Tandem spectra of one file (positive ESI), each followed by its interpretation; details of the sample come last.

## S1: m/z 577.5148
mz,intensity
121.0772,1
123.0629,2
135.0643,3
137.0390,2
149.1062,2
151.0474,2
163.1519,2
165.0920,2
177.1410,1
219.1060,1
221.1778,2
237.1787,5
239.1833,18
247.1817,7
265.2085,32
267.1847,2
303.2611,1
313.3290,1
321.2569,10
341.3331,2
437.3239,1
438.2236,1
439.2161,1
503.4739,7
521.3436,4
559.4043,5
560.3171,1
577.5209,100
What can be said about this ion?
Tentative composition C37H69O4+. This scan alone may not settle the call. Observed at 1786 s.

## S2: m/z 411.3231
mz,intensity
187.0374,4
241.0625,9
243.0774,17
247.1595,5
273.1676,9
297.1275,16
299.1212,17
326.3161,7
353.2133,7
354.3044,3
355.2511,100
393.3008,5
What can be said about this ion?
Tentative composition C28H43O2+. This scan alone may not settle the call. Much of the strong signal is not assigned to this ion. Observed at 1791 s.

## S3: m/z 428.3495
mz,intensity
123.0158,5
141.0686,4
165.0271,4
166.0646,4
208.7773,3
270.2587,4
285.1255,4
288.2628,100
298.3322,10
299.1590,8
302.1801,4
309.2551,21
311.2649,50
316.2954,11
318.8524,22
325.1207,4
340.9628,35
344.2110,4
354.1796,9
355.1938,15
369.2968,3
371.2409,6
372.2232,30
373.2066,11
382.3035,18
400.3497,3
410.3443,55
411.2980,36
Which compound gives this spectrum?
Tentative composition C28H46NO2+. This scan alone may not settle the call. Much of the strong signal is not assigned to this ion. Observed at 1800 s.

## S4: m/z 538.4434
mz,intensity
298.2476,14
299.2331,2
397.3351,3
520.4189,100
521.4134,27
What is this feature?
Tentative composition C32H60NO5+. This scan alone may not settle the call. Observed at 1801 s.

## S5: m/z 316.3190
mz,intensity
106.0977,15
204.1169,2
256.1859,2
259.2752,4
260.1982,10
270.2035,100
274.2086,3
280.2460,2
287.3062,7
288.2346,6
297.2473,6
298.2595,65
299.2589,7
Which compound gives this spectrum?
Tentative composition C19H42NO2+. This scan alone may not settle the call. Observed at 1804 s.

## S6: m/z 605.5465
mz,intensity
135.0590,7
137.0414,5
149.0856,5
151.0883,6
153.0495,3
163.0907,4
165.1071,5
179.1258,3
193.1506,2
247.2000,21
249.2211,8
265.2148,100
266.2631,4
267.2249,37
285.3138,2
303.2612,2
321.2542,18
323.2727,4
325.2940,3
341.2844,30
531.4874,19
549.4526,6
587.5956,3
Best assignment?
Tentative composition C39H73O4+. Estimated probability 0.58. Observed at 1813 s.
Peak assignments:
- 249.2211: C17H29O+
- 265.2148: C17H29O2+
- 321.2542: C24H33+

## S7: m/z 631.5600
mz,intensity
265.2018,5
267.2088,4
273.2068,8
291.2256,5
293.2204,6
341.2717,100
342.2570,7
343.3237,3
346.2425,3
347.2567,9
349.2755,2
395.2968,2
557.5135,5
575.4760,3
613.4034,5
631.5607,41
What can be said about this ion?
The ion is C41H75O4+. This scan alone may not settle the call. Observed at 1814 s.

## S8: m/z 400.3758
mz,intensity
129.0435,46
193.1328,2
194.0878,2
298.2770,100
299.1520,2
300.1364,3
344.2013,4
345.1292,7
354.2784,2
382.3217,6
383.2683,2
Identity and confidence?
Tentative composition C24H50NO3+. This scan alone may not settle the call. Observed at 1815 s.

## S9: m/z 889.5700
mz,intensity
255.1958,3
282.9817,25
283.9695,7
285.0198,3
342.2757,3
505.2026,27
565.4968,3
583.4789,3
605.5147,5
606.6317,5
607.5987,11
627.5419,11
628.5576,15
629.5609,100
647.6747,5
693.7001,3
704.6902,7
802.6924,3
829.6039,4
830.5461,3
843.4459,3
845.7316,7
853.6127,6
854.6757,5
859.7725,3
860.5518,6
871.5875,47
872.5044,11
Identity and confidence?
Tentatively the lipid PI 38:4 (C47H83O13P, [M+H]+). The selected precursor is its M+2 isotope peak. Estimated probability 0.58. Observed at 1826 s.

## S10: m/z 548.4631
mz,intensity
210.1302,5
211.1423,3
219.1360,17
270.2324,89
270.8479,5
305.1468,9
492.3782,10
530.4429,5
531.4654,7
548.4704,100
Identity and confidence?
Tentative composition C34H62NO4+. This scan alone may not settle the call. Estimated probability 0.72. Observed at 1828 s.
Peak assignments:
- 219.1360: C14H19O2+
- 548.4704: C34H62NO4+ precursor

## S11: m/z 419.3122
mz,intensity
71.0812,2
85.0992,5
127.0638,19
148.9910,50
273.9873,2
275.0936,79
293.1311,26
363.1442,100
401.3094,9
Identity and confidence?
Tentative composition C26H43O4+. This scan alone may not settle the call. Much of the strong signal is not assigned to this ion. Observed at 1830 s.

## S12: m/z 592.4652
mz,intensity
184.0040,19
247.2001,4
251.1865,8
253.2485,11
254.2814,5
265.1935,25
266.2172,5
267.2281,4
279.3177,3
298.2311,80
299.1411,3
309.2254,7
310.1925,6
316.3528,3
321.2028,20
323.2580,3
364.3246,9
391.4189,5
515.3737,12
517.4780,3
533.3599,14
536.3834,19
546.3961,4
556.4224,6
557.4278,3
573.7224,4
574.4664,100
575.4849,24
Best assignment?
The ion is C32H67NO6P+. This scan alone may not settle the call. Observed at 1834 s.

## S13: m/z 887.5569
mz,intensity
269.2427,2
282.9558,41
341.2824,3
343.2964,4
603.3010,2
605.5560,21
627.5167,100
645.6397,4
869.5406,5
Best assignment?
Likely formula C45H85O13P ([M+Na]+, ion C45H85NaO13P+). Class: Glycerophospholipids. This scan alone may not settle the call. Estimated probability 0.90. Observed at 1842 s.
Peak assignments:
- 869.5406: C45H83NaO12P+

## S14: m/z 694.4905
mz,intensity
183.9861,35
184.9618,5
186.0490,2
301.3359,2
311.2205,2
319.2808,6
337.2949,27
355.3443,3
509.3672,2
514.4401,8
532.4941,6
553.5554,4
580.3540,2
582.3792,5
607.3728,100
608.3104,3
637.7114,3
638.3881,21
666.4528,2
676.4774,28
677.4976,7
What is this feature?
Losses from the precursor: H2O to 676.4774. Ranked ion formulas (unconfirmed): C36H72NO9S+ 0.30. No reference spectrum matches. Observed at 1848 s.

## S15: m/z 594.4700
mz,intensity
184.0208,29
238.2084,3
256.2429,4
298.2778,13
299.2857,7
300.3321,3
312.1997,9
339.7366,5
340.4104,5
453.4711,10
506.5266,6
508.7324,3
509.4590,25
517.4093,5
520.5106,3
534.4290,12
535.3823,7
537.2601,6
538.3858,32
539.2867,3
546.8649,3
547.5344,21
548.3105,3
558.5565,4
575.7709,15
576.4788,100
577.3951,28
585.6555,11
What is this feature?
Tentative composition C35H64NO6+. This scan alone may not settle the call. Observed at 1855 s.

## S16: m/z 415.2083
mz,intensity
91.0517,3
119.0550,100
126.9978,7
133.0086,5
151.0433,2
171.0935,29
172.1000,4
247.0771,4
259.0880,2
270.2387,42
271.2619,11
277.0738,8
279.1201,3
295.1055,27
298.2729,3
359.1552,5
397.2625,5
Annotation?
Tentative composition C24H31O6+. This scan alone may not settle the call. Observed at 1859 s.

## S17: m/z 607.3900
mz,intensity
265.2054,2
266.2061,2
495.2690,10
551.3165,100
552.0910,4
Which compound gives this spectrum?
Tentative composition C38H56O4P+. This scan alone may not settle the call. Much of the strong signal is not assigned to this ion. Observed at 1863 s.

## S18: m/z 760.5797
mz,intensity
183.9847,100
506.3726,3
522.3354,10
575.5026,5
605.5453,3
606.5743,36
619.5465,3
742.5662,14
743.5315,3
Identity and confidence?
Tentative composition C42H83NO8P+. This scan alone may not settle the call. Much of the strong signal is not assigned to this ion. Observed at 1870 s.

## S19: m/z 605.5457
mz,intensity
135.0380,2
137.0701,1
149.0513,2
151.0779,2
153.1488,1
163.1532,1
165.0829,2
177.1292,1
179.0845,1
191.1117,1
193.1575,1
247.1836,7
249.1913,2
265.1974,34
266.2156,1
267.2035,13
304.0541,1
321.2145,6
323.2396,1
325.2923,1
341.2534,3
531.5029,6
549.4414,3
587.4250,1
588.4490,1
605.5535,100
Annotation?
Tentative composition C39H73O4+. This scan alone may not settle the call. Observed at 1876 s.

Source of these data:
Species: Homo sapiens
Mass spectrometer: LTQ Orbitrap Velos
Study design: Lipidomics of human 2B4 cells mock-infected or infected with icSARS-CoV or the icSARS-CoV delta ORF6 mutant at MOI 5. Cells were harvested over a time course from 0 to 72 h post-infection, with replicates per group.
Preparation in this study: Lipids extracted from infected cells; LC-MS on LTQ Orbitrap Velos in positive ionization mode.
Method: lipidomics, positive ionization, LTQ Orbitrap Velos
Strain: 2B4
Time: 60 h post-infection
Material: cells
Treatment: icSARS-CoV infection
Dose: MOI 5
Title: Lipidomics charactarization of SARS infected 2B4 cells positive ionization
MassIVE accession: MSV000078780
